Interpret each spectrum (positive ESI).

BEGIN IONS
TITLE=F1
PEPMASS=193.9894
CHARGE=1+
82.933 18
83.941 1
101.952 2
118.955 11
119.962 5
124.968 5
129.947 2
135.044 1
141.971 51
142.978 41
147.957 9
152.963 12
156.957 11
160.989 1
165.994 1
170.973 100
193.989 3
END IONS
Likely inorganic or metal-containing ion. Estimated probability 0.80.

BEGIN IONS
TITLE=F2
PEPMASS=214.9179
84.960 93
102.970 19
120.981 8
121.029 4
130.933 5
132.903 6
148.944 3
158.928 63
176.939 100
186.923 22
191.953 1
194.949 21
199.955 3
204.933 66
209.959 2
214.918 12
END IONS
Likely inorganic or metal-containing ion. Estimated probability 0.80.

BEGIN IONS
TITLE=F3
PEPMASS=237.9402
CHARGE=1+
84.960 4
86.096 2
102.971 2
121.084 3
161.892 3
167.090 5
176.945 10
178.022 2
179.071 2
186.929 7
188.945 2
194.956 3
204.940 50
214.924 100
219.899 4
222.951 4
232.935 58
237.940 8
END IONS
Likely inorganic or metal-containing ion. Estimated probability 0.80.

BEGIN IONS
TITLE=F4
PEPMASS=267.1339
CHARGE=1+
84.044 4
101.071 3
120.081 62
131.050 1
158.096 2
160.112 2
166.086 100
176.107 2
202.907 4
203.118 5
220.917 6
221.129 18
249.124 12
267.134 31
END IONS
Likely H-Thr-Phe-OH, CC(O)C(N)C(=O)NC(Cc1ccccc1)C(=O)O or a close isomer (C13H18N2O4, [M+H]+). Estimated probability 0.86.
Fragment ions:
  m/z 267.134 precursor
  m/z 249.124 C13H17N2O3+ (loss of H2O)
  m/z 221.129 C12H17N2O2+ (loss of CH2O2)
  m/z 203.118 C12H15N2O+ (loss of CH2O2 + H2O)
  m/z 166.086 C9H12NO2+
  m/z 120.081 C8H10N+
  m/z 84.044 C4H6NO+
Candidates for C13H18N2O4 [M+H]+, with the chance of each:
  H-Thr-Phe-OH, CC(O)C(N)C(=O)NC(Cc1ccccc1)C(=O)O, p=0.86
  not listed, p=0.14

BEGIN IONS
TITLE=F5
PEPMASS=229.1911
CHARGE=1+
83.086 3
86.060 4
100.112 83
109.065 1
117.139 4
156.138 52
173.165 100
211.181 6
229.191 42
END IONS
[M+H]+ of C12H24N2O2, probably N-[6-(propanoylamino)hexyl]propanamide, CCC(=O)NCCCCCCNC(=O)CC. Likely class: Carboxylic acids and derivatives. Estimated probability 0.74.
Fragment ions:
  m/z 229.191 precursor
  m/z 211.181 C12H23N2O+ (loss of H2O)
  m/z 173.165 C9H21N2O+ from *NCCCCCCNC(=O)CC
  m/z 156.138 C9H18NO+ from *CCCCCCNC(=O)CC
  m/z 100.112 C6H14N+
Candidates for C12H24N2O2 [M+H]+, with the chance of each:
  N-[6-(propanoylamino)hexyl]propanamide, CCC(=O)NCCCCCCNC(=O)CC, p=0.74
  not listed, p=0.26

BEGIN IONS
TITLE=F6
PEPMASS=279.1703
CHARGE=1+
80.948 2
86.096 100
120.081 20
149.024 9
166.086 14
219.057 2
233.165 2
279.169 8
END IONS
Tentatively H-Leu-Phe-OH, CC(C)CC(N)C(=O)NC(Cc1ccccc1)C(=O)O or a related isomer (C15H22N2O3, [M+H]+). Estimated probability 0.52.
Fragment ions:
  m/z 279.169 precursor
  m/z 166.086 C9H12NO2+
  m/z 149.024 C8H5O3+
  m/z 120.081 C8H10N+
  m/z 86.096 C5H12N+
Candidates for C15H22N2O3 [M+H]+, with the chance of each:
  H-Leu-Phe-OH, CC(C)CC(N)C(=O)NC(Cc1ccccc1)C(=O)O, p=0.52
  H-Ile-Phe, CCC(C)C(N)C(=O)NC(Cc1ccccc1)C(=O)O, p=0.06
  not listed, p=0.42

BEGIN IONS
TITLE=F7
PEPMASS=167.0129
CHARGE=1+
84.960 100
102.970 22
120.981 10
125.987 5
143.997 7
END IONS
Likely inorganic or metal-containing ion. Estimated probability 0.80.

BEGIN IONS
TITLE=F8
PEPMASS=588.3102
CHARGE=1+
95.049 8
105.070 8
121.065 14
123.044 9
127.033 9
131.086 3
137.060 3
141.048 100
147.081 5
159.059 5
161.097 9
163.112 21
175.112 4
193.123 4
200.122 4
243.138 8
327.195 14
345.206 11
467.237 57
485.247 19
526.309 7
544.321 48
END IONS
Ranked ion formulas (unconfirmed): C31H46N3O6S+ (score 0.34, explains 100%). Neutral losses: CO2 to 544.321. Fragments with one fitting formula: 163.112 C11H15O+, 123.044 C7H7O2+, 121.065 C8H9O+, 105.070 C8H9+, 95.049 C6H7O+.

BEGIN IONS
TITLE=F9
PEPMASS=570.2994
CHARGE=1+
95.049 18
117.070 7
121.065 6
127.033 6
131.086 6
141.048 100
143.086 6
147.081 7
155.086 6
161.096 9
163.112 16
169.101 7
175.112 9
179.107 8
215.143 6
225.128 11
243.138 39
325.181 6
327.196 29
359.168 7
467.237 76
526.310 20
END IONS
Ranked ion formulas (unconfirmed): C31H44N3O5S+ (score 0.41, explains 100%). Neutral losses: CO2 to 526.310. Fragments with one fitting formula: 169.101 C13H13+, 163.112 C11H15O+, 155.086 C12H11+, 143.086 C11H11+, 131.086 C10H11+, 121.065 C8H9O+, 117.070 C9H9+, 95.049 C6H7O+.

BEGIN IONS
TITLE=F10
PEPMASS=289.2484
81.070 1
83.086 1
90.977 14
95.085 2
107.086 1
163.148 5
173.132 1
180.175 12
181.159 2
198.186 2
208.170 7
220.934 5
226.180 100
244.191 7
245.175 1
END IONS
Best ion formula, uncertain: C15H33N2O3+. Estimated probability 0.61.
Fragment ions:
  m/z 244.191 C13H26NO3+ (loss of C2H7N)
  m/z 226.180 C13H24NO2+ (loss of C2H9NO)
  m/z 208.170 C13H22NO+ (loss of C2H11NO2)
  m/z 180.175 C12H22N+
  m/z 163.148 C12H19+

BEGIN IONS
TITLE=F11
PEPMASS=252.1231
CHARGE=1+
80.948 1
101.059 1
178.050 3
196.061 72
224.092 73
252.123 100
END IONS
[M+H]+ of C13H17NO4, probably CCOC(=O)c1cc(C(=O)OCC)c(C)nc1C. Estimated probability 0.73.
Fragment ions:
  m/z 252.123 precursor
  m/z 224.092 C11H14NO4+ (loss of C2H4)
  m/z 196.061 C9H10NO4+ (loss of C4H8)
Candidates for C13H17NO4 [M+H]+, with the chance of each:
  CCOC(=O)c1cc(C(=O)OCC)c(C)nc1C, p=0.73
  diethyl 2-ethylpyridine-3,5-dicarboxylate, CCOC(=O)c1cnc(CC)c(C(=O)OCC)c1, p=0.08
  not listed, p=0.19

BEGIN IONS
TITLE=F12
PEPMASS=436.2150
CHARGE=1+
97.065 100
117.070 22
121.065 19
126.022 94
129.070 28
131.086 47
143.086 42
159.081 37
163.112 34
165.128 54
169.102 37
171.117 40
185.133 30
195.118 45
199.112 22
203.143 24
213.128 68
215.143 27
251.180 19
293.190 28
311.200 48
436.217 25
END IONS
Ranked ion formulas (unconfirmed): C23H34NO5S+ (score 0.71, explains 100%). If right, neutral C23H33NO5S, [M+H]+. Under C23H34NO5S+: fragment formulas: 311.200 C21H27O2+, 293.190 C21H25O+, 251.180 C19H23+, 215.143 C15H19O+, 213.128 C15H17O+, 203.143 C14H19O+, 199.112 C14H15O+, 195.118 C15H15+, 185.133 C14H17+, 171.117 C13H15+, 169.102 C13H13+, 165.128 C11H17O+, 163.112 C11H15O+, 159.081 C11H11O+, 143.086 C11H11+, 131.086 C10H11+, 129.070 C10H9+, 126.022 C2H8NO3S+, 121.065 C8H9O+, 117.070 C9H9+, 97.065 C6H9O+.

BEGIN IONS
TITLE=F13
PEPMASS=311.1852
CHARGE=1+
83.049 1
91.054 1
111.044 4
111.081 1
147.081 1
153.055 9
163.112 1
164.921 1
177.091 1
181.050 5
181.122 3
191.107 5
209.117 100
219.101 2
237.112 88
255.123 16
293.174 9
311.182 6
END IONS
C17H27O5+; most likely C17H26O5 as [M+H]+. No structure assigned. Estimated probability 0.83.
Fragment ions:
  m/z 311.182 precursor
  m/z 293.174 C17H25O4+ (loss of H2O)
  m/z 255.123 C13H19O5+ (loss of C4H8)
  m/z 237.112 C13H17O4+ (loss of C4H10O)
  m/z 209.117 C12H17O3+
  m/z 191.107 C12H15O2+
  m/z 181.050 C9H9O4+
  m/z 153.055 C8H9O3+
  m/z 111.044 C6H7O2+

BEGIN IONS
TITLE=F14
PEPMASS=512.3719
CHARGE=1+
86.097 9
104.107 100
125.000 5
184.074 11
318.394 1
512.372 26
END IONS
Tentatively 1-O-(2-methoxyhexadecyl)-glycerol-3-phosphocholine, CCCCCCCCCCCCCCC(COCC(O)COP(=O)([O-])OCC[N+](C)(C)C)OC or a related isomer (C25H54NO7P, [M+H]+). Estimated probability 0.52.
Fragment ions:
  m/z 512.372 precursor
  m/z 184.074 C5H15NO4P+
  m/z 125.000 C2H6O4P+
  m/z 104.107 C5H14NO+
  m/z 86.097 C5H12N+
Candidates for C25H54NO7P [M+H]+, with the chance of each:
  1-O-(2-methoxyhexadecyl)-glycerol-3-phosphocholine, CCCCCCCCCCCCCCC(COCC(O)COP(=O)([O-])OCC[N+](C)(C)C)OC, p=0.29
  not listed, p=0.71

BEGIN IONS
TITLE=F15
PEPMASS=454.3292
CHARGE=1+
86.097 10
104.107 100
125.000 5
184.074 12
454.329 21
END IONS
Likely the lipid LPC O-14:0 (C22H48NO6P, [M+H]+). Estimated probability 0.80.
Fragment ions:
  m/z 454.329 precursor
  m/z 184.074 C5H15NO4P+
  m/z 125.000 C2H6O4P+
  m/z 104.107 C5H14NO+
  m/z 86.097 C5H12N+

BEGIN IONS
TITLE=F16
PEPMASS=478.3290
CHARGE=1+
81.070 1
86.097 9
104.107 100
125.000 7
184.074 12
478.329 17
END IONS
Likely the lipid LPC O-16:2 (C24H48NO6P, [M+H]+). Estimated probability 0.80.
Fragment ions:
  m/z 478.329 precursor
  m/z 184.074 C5H15NO4P+
  m/z 125.000 C2H6O4P+
  m/z 104.107 C5H14NO+
  m/z 86.097 C5H12N+

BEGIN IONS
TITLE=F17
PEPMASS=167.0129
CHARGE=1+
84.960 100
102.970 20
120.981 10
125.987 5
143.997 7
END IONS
Likely inorganic or metal-containing ion. Estimated probability 0.80.

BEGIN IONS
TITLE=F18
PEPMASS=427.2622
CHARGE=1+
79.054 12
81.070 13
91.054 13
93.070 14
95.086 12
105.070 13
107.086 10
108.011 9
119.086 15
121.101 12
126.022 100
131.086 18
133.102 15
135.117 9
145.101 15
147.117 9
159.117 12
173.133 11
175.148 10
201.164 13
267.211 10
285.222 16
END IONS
A weak lead: FA 20:5 amide of taurine, C22H35NO4S, [M+NH4]+. This ion alone may not settle the call. Estimated probability 0.52.
Fragment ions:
  m/z 285.222 C20H29O+
  m/z 267.211 C20H27+
  m/z 201.164 C15H21+
  m/z 175.148 C13H19+
  m/z 173.133 C13H17+
  m/z 159.117 C12H15+
  m/z 147.117 C11H15+
  m/z 145.101 C11H13+
  m/z 135.117 C10H15+
  m/z 133.102 C10H13+
  m/z 131.086 C10H11+
  m/z 126.022 C2H8NO3S+
  m/z 121.101 C9H13+
  m/z 119.086 C9H11+
  m/z 108.011 C2H6NO2S+
  m/z 107.086 C8H11+
  m/z 105.070 C8H9+
  m/z 95.086 C7H11+
  m/z 93.070 C7H9+
  m/z 91.054 C7H7+
  m/z 81.070 C6H9+
  m/z 79.054 C6H7+

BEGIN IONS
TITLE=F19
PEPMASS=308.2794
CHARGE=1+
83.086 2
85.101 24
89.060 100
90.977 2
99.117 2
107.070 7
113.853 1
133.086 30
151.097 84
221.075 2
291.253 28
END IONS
Tentatively 2-[2-(2-decoxyethoxy)ethoxy]ethanol, CCCCCCCCCCOCCOCCOCCO or a related isomer (C16H34O4, [M+NH4]+). Estimated probability 0.56.
Fragment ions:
  m/z 291.253 C16H35O4+ (loss of NH3)
  m/z 151.097 C6H15O4+
  m/z 107.070 C4H11O3+
  m/z 85.101 C6H13+
Candidates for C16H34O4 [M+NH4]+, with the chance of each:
  2-[2-(2-decoxyethoxy)ethoxy]ethanol, CCCCCCCCCCOCCOCCOCCO, p=0.56
  2-[2-[2-(8-methylnonoxy)ethoxy]ethoxy]ethanol, CC(C)CCCCCCCOCCOCCOCCO, p=0.11
  not listed, p=0.33

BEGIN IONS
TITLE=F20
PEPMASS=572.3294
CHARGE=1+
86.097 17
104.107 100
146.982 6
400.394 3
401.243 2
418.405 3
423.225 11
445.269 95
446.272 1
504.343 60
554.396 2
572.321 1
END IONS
Fragments with one fitting formula: 104.107 C5H14NO+, 86.097 C5H12N+. Commonly read as 104.107 (choline), though other structures fit.

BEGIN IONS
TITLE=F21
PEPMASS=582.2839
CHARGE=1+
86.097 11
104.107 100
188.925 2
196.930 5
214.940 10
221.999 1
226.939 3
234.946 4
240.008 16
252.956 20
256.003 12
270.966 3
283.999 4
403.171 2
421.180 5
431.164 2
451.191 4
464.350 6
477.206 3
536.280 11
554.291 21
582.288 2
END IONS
Neutral losses: CO to 554.291, CH2O2 to 536.280. Fragments with one fitting formula: 104.107 C5H14NO+, 86.097 C5H12N+. Commonly read as 104.107 (choline), though other structures fit.

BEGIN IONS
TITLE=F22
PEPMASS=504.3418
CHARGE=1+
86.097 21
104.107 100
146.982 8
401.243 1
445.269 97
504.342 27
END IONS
A weak lead: LPC O-16:0, C24H52NO6P, [M+Na]+. Estimated probability 0.64.
Fragment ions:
  m/z 504.342 precursor
  m/z 445.269 C21H43NaO6P+ (loss of C3H9N)
  m/z 146.982 C2H5NaO4P+
  m/z 104.107 C5H14NO+
  m/z 86.097 C5H12N+

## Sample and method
Mass spectrometer: Q Exactive
Preparation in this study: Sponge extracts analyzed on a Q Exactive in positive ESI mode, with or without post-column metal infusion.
This injection: material: sponge extract; method: positive mode, V/Ca/Mg infusion
Data set: 06102022 QE pos-mode
Repository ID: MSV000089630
